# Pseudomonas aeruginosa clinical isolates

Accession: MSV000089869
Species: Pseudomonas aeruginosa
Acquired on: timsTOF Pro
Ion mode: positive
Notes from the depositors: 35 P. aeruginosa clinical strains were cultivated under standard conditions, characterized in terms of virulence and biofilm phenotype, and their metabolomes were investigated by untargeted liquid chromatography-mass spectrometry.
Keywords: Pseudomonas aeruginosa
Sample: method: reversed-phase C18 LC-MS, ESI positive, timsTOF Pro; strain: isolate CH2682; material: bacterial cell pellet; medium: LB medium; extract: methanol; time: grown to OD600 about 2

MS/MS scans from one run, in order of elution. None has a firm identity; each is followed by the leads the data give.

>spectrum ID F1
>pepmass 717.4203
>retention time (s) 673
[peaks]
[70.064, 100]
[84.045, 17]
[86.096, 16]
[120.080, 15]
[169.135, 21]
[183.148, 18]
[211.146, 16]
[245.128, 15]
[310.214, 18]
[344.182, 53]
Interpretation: Low-mass fragments fit 120.080 C8H10N+, 86.096 C5H12N+, 84.045 C4H6NO+.

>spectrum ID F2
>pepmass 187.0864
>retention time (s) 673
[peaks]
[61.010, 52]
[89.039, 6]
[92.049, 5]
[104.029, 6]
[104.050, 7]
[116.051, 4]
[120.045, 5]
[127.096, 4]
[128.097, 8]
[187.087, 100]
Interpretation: Likely formula C11H10N2O ([M+H]+, ion C11H11N2O+).

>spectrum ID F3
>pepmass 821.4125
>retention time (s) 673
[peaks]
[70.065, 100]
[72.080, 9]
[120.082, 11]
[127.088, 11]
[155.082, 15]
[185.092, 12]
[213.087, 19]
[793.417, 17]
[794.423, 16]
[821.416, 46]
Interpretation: Losses from the precursor: CO to 793.417. Low-mass fragments fit 155.082 C7H11N2O2+, 72.080 C4H10N+, 70.065 C4H8N+.

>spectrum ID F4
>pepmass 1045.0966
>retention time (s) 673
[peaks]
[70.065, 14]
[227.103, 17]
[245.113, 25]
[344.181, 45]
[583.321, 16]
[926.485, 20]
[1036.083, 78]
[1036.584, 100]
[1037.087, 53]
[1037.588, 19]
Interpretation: Low-mass fragments fit 70.065 C4H8N+.

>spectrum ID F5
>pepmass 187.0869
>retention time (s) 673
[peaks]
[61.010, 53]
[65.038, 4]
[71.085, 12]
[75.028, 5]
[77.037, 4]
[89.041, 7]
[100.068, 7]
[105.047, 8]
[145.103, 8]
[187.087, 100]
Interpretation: Tentative composition C11H11N2O+. A better scan would help confirm this.

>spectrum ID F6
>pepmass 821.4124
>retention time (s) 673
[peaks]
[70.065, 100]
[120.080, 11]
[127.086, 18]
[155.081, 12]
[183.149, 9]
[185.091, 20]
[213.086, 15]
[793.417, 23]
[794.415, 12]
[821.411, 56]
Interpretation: Losses from the precursor: CO to 793.417. Low-mass fragments fit 155.081 C7H11N2O2+, 127.086 C6H11N2O+, 70.065 C4H8N+.

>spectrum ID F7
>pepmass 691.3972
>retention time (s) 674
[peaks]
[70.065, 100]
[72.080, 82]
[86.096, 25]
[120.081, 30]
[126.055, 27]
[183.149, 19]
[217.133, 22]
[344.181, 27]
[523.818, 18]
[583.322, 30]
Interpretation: Low-mass fragments fit 126.055 C6H8NO2+, 120.081 C8H10N+, 86.096 C5H12N+, 72.080 C4H10N+, 70.065 C4H8N+.

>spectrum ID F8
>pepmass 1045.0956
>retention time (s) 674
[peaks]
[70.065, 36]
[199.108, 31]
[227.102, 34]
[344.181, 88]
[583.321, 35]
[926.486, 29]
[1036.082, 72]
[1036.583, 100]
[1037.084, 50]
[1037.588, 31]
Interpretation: Low-mass fragments fit 70.065 C4H8N+.

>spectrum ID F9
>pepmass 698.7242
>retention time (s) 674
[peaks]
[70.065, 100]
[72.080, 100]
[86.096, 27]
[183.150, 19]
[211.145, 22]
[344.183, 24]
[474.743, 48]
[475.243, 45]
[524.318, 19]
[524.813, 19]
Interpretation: Low-mass fragments fit 86.096 C5H12N+, 72.080 C4H10N+, 70.065 C4H8N+.

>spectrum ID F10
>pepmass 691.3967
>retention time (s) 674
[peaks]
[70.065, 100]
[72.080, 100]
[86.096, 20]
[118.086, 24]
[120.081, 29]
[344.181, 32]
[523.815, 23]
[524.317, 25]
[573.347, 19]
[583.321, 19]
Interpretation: Low-mass fragments fit 120.081 C8H10N+, 118.086 C5H12NO2+, 86.096 C5H12N+, 70.065 C4H8N+.

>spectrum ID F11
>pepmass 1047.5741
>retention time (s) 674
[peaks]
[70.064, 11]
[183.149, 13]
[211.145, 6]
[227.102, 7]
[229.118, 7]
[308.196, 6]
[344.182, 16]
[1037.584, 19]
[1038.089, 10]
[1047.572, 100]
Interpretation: Unknown.

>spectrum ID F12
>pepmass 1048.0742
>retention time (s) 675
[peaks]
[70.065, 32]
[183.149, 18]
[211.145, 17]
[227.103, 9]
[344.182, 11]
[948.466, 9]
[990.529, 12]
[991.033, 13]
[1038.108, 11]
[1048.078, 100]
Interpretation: Low-mass fragments fit 70.065 C4H8N+.

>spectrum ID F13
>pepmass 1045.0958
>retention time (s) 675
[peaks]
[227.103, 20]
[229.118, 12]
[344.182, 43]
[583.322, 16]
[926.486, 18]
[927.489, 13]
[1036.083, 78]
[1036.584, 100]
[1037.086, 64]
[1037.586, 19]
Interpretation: Not annotated.

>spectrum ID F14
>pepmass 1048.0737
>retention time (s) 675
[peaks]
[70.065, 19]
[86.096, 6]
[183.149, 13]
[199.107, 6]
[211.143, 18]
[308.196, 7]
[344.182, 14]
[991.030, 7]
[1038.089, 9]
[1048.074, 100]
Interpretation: Low-mass fragments fit 70.065 C4H8N+.

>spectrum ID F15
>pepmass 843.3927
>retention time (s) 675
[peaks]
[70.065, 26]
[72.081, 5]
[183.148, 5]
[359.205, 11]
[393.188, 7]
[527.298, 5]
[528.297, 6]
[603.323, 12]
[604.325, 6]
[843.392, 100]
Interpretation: Low-mass fragments fit 72.081 C4H10N+, 70.065 C4H8N+.

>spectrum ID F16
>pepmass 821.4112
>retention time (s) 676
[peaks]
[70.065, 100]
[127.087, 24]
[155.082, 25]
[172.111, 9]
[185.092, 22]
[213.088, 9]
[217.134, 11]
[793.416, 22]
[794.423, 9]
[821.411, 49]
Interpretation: Losses from the precursor: CO to 793.416. Low-mass fragments fit 155.082 C7H11N2O2+, 127.087 C6H11N2O+, 70.065 C4H8N+.

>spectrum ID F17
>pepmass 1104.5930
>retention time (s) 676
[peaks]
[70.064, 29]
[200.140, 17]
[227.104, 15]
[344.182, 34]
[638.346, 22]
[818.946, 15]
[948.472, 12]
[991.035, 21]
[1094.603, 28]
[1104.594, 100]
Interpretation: Tentative composition C52H78N15O12+. Estimated probability 0.58.
Candidates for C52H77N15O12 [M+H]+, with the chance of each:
  N=C(N)NCCCC(N)C(=O)N1CCCC1C(=O)NC(CCCCN)C(=O)N1CCCC1C(=O)NC(CCC(N)=O)C(=O)NC(CCC(N)=O)C(=O)NC(Cc1ccccc1)C(=O)NC(Cc1ccccc1)C(=O)NCC(=O)O 0.38
  not listed 0.62
Annotated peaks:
  m/z 1104.594 precursor
  m/z 227.104 C11H11N6+
  m/z 200.140 C9H18N3O2+
  m/z 70.064 C4H8N+

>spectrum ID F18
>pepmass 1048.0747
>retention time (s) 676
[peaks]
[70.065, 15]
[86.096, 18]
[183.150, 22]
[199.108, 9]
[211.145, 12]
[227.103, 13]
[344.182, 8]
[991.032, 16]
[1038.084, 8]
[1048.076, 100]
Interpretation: Low-mass fragments fit 86.096 C5H12N+, 70.065 C4H8N+.

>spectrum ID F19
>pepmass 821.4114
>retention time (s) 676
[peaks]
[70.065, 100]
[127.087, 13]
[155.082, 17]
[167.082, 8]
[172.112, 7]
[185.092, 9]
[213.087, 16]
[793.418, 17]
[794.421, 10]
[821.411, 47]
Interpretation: Losses from the precursor: CO to 793.418. Low-mass fragments fit 172.112 C12H14N+, 167.082 C8H11N2O2+, 155.082 C7H11N2O2+, 127.087 C6H11N2O+, 70.065 C4H8N+.

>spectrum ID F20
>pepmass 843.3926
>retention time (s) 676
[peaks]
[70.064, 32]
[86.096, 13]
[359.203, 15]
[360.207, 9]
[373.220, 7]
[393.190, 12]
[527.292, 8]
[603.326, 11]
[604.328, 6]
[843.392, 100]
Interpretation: Low-mass fragments fit 86.096 C5H12N+.

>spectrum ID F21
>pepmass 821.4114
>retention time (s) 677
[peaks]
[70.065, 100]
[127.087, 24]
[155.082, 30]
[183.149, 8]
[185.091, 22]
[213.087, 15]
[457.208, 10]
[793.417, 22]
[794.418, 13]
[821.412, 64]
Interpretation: Losses from the precursor: CO to 793.417. Low-mass fragments fit 155.082 C7H11N2O2+, 127.087 C6H11N2O+, 70.065 C4H8N+.

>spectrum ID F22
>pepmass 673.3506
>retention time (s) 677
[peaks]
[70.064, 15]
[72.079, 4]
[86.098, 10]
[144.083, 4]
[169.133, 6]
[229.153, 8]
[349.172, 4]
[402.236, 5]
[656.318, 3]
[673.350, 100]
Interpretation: Tentative composition C31H50N6NaO9+. This ion alone may not settle the call. Estimated probability 0.72.
Annotated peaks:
  m/z 673.350 precursor
  m/z 349.172 C13H25N4O7+
  m/z 229.153 C9H22N2NaO3+
  m/z 169.133 C9H17N2O+
  m/z 70.064 C4H8N+

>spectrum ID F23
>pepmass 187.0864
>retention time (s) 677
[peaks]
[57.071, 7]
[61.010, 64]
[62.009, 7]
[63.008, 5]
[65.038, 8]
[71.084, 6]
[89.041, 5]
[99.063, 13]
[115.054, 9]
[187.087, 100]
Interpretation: Tentative composition C11H11N2O+.

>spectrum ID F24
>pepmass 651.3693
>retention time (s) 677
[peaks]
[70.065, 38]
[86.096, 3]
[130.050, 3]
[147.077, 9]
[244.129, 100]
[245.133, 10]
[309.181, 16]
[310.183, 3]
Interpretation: Tentative composition C31H51N6O9+. Estimated probability 0.77.
Annotated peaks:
  m/z 244.129 C10H18N3O4+
  m/z 147.077 C5H11N2O3+
  m/z 70.065 C4H8N+

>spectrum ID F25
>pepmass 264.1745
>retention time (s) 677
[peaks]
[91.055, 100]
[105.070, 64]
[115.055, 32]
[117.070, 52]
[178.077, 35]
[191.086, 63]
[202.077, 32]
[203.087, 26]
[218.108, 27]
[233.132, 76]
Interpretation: Likely Nortriptyline, CNCCC=C1c2ccccc2CCc2ccccc21 (C19H21N, [M+H]+). Class: Dibenzocycloheptenes. Estimated probability 0.71.
Candidates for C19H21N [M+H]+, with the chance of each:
  Nortriptyline, CNCCC=C1c2ccccc2CCc2ccccc21 0.71
  not listed 0.29
Annotated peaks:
  m/z 233.132 C18H17+ (CH5N lost)
  m/z 218.108 C17H14+•
  m/z 191.086 C15H11+ (C4H11N lost)
  m/z 178.077 C14H10+•
  m/z 117.070 C9H9+ (C10H13N lost)
  m/z 115.055 C9H7+ (C10H15N lost)
  m/z 105.070 C8H9+ (C11H13N lost)
  m/z 91.055 C7H7+ benzyl/tropylium

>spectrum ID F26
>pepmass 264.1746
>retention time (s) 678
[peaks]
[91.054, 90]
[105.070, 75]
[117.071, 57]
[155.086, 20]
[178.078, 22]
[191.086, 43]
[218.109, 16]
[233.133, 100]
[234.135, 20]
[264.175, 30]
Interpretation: Likely Nortriptyline, CNCCC=C1c2ccccc2CCc2ccccc21 (C19H21N, [M+H]+). Class: Dibenzocycloheptenes. Estimated probability 0.73.
Candidates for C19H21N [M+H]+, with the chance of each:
  Nortriptyline, CNCCC=C1c2ccccc2CCc2ccccc21 0.73
  not listed 0.27
Annotated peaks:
  m/z 264.175 precursor
  m/z 233.133 C18H17+ (CH5N lost)
  m/z 218.109 C17H14+•
  m/z 191.086 C15H11+ (C4H11N lost)
  m/z 178.078 C14H10+•
  m/z 155.086 C12H11+ (C7H11N lost)
  m/z 117.071 C9H9+ (C10H13N lost)
  m/z 105.070 C8H9+ (C11H13N lost)
  m/z 91.054 C7H7+ benzyl/tropylium

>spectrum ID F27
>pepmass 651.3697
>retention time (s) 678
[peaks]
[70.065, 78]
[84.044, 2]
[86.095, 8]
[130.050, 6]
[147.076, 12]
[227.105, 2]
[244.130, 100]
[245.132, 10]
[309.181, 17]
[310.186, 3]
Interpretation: Tentative composition C31H51N6O9+. Estimated probability 0.77.
Annotated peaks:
  m/z 244.130 C10H18N3O4+
  m/z 147.076 C5H11N2O3+
  m/z 130.050 C5H8NO3+
  m/z 70.065 C4H8N+

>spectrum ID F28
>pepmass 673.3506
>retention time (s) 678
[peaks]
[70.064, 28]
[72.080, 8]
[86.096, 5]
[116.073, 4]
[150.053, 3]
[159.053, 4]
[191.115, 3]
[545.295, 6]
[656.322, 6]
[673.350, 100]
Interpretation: Tentative composition C31H50N6NaO9+. This ion alone may not settle the call. Estimated probability 0.67.
Annotated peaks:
  m/z 673.350 precursor
  m/z 159.053 C7H8N2NaO+
  m/z 150.053 C6H9NNaO2+
  m/z 86.096 C5H12N+
  m/z 72.080 C4H10N+
  m/z 70.064 C4H8N+

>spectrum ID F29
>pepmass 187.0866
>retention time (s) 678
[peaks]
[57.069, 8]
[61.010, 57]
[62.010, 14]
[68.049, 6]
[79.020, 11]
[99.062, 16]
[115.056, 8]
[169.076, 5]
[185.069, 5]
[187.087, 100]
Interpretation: Tentative composition C11H11N2O+.

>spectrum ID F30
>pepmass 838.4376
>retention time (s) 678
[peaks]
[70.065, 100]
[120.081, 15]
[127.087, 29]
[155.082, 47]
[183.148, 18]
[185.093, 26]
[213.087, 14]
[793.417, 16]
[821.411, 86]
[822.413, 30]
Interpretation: Losses from the precursor: NH3 to 821.411, CH3NO to 793.417. Low-mass fragments fit 127.087 C6H11N2O+, 120.081 C8H10N+, 70.065 C4H8N+.
